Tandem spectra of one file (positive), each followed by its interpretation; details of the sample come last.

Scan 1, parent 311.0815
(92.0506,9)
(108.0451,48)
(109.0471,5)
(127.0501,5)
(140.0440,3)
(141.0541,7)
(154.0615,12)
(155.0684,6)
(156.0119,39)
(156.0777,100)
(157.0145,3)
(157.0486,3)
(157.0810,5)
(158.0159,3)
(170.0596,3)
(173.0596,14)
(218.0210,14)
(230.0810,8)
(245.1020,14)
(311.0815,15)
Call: Fragments: 156.0777 C6H10N3O2+, 156.0119 C6H6NO2S+, 108.0451 C6H6NO+. [M+H]+ of C12H14N4O4S, probably Sulfadimethoxine, COc1cc(NS(=O)(=O)c2ccc(N)cc2)nc(OC)n1. (p = 0.79). Retention 4.9 min.
Chance of each structure for C12H14N4O4S [M+H]+: Sulfadimethoxine, COc1cc(NS(=O)(=O)c2ccc(N)cc2)nc(OC)n1 0.79 | sulphamoprine, COc1cc(OC)nc(NS(=O)(=O)c2ccc(N)cc2)n1 0.09 | Sulfadoxine, COc1ncnc(NS(=O)(=O)c2ccc(N)cc2)c1OC 0.05 | other 0.07

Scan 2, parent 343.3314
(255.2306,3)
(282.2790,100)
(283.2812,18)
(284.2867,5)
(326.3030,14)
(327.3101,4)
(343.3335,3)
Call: Neutral losses: NH3 to 326.3030. Ion C20H43N2O2+, likely [M+H]+ of C20H42N2O2; structure open. (p = 0.99). Retention 7.6 min.
Chance of each structure for C20H42N2O2 [M+H]+: N-[2-(2-hydroxyethylamino)ethyl]hexadecanamide, CCCCCCCCCCCCCCCC(=O)NCCNCCO 0.30 | CCCCCCCCCCCCCCCC(=O)N(CCN)CCO (in silico) 0.09 | other 0.61

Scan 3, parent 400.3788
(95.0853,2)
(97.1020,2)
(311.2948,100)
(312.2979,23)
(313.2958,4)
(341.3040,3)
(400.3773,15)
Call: [M]+ of C24H50NO3; a weak lead is 2-hydroxyethyl-dimethyl-(2-octadecanoyloxyethyl)azanium, CCCCCCCCCCCCCCCCCC(=O)OCC[N+](C)(C)CCO or something close to it. (p = 0.59). Retention 9.2 min.
Chance of each structure for C24H50NO3 [M]+: 2-hydroxyethyl-dimethyl-(2-octadecanoyloxyethyl)azanium, CCCCCCCCCCCCCCCCCC(=O)OCC[N+](C)(C)CCO 0.59 | other 0.41

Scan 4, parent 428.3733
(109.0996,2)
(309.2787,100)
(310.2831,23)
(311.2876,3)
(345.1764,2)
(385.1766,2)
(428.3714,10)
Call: [M]+ of C25H50NO4; a weak lead is CCCCCCCCC=CCCCCCCCC(=O)OCC[N+](C)(CCO)CCO or something close to it. (p = 0.59). Retention 8.4 min.
Chance of each structure for C25H50NO4 [M]+: CCCCCCCCC=CCCCCCCCC(=O)OCC[N+](C)(CCO)CCO 0.59 | other 0.41

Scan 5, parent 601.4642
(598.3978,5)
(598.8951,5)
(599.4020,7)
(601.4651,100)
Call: Ion formula C32H66NaO8+; adduct and structure open. This ion alone may not settle the call. Retention 11.0 min.

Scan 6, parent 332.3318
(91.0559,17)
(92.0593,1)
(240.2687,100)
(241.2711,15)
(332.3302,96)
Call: Fragment formulas: 240.2687 C16H34N+, 91.0559 C7H7+. [M]+ of C23H42N; a weak lead is Benzyl-dimethyl-tetradecylammonium, CCCCCCCCCCCCCC[N+](C)(C)Cc1ccccc1 or something close to it. (p = 0.65). Retention 8.5 min.
Chance of each structure: Benzyl-dimethyl-tetradecylammonium, CCCCCCCCCCCCCC[N+](C)(C)Cc1ccccc1 as [M]+ 0.36 | N-benzylhexadecan-1-amine, CCCCCCCCCCCCCCCCNCc1ccccc1 as [M+H]+ 0.03 | other 0.61

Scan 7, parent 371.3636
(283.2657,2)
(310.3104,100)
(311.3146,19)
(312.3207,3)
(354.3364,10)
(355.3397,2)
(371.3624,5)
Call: Neutral losses: NH3 to 354.3364. Fragment formulas: 354.3364 C22H44NO2+, 310.3104 C20H40NO+. Ion C22H47N2O2+, likely [M+H]+ of C22H46N2O2; structure open. (p = 0.99). Retention 8.4 min.
Chance of each structure for C22H46N2O2 [M+H]+: N-[2-(2-hydroxyethylamino)ethyl]octadecanamide, CCCCCCCCCCCCCCCCCC(=O)NCCNCCO 0.30 | N-(2-aminoethyl)-N-(2-hydroxyethyl)octadecanamide, CCCCCCCCCCCCCCCCCC(=O)N(CCN)CCO 0.03 | other 0.67

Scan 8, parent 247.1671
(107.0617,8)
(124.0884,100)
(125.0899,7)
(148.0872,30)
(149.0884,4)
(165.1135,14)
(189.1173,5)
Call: Assigned ions: 165.1135 C8H13N4+, 148.0872 C8H10N3+, 124.0884 C6H10N3+, 107.0617 C6H7N2+. Best ion formula, uncertain: C12H19N6+. (p = 0.74). Retention 14.3 min.

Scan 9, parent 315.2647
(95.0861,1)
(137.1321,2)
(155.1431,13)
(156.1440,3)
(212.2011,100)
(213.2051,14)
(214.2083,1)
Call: Main product ions: 212.2011 C13H26NO+, 155.1431 C10H19O+. Tentatively 2-[3-(decanoylamino)propyl-dimethylazaniumyl]acetate, CCCCCCCCCC(=O)NCCC[N+](C)(C)CC(=O)[O-] (C17H34N2O3, [M+H]+). (p = 0.54). Retention 5.5 min.
Chance of each structure for C17H34N2O3 [M+H]+: 2-[3-(decanoylamino)propyl-dimethylazaniumyl]acetate, CCCCCCCCCC(=O)NCCC[N+](C)(C)CC(=O)[O-] 0.54 | other 0.46

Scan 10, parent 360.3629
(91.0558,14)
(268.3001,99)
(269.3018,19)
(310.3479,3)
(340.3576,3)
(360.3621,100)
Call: Fragments: 268.3001 C18H38N+, 91.0558 C7H7+. Likely Cetalkonium, CCCCCCCCCCCCCCCC[N+](C)(C)Cc1ccccc1 or a close isomer (C25H46N, [M]+). (p = 0.83). Retention 9.2 min.
Chance of each structure for C25H46N [M]+: Cetalkonium, CCCCCCCCCCCCCCCC[N+](C)(C)Cc1ccccc1 0.83 | other 0.17

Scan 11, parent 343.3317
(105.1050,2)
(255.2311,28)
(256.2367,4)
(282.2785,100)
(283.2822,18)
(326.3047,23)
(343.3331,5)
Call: Neutral losses: NH3 to 326.3047. Ion C20H43N2O2+, likely [M+H]+ of C20H42N2O2; structure open. (p = 0.99). Retention 7.7 min.
Chance of each structure for C20H42N2O2 [M+H]+: N-[2-(2-hydroxyethylamino)ethyl]hexadecanamide, CCCCCCCCCCCCCCCC(=O)NCCNCCO 0.30 | CCCCCCCCCCCCCCCC(=O)N(CCN)CCO (in silico) 0.09 | other 0.61

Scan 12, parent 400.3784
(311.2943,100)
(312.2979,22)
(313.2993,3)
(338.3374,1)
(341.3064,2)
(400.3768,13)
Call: [M]+ of C24H50NO3; a weak lead is 2-hydroxyethyl-dimethyl-(2-octadecanoyloxyethyl)azanium, CCCCCCCCCCCCCCCCCC(=O)OCC[N+](C)(C)CCO or something close to it. (p = 0.59). Retention 9.2 min.
Chance of each structure for C24H50NO3 [M]+: 2-hydroxyethyl-dimethyl-(2-octadecanoyloxyethyl)azanium, CCCCCCCCCCCCCCCCCC(=O)OCC[N+](C)(C)CCO 0.59 | other 0.41

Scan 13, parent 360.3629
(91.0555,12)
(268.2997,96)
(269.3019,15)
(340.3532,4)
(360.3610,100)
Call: Likely Cetalkonium, CCCCCCCCCCCCCCCC[N+](C)(C)Cc1ccccc1 or a close isomer (C25H46N, [M]+). (p = 0.83). Retention 9.2 min.
Chance of each structure for C25H46N [M]+: Cetalkonium, CCCCCCCCCCCCCCCC[N+](C)(C)Cc1ccccc1 0.83 | other 0.17

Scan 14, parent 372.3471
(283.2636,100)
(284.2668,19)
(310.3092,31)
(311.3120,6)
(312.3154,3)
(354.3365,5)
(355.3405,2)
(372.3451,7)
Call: Peaks explained: 310.3092 C20H40NO+, 283.2636 C18H35O2+. Ion C22H46NO3+, likely [M+H]+ of C22H45NO3; structure open. (p = 0.82). Retention 8.4 min.
Chance of each structure for C22H46NO3 [M]+: 2-hexadecanoyloxyethyl-(2-hydroxyethyl)-dimethylazanium, CCCCCCCCCCCCCCCC(=O)OCC[N+](C)(C)CCO 0.11 | other 0.89

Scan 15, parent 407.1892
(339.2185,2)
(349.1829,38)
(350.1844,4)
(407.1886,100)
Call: Best ion formula, uncertain: C16H32NaO10+. (p = 0.83). Retention 3.6 min.

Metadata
Species named by the depositors: Homo sapiens
MS platform: maXis
Material: child mattress dust
Health: no asthma
Data set: Mattress Dust
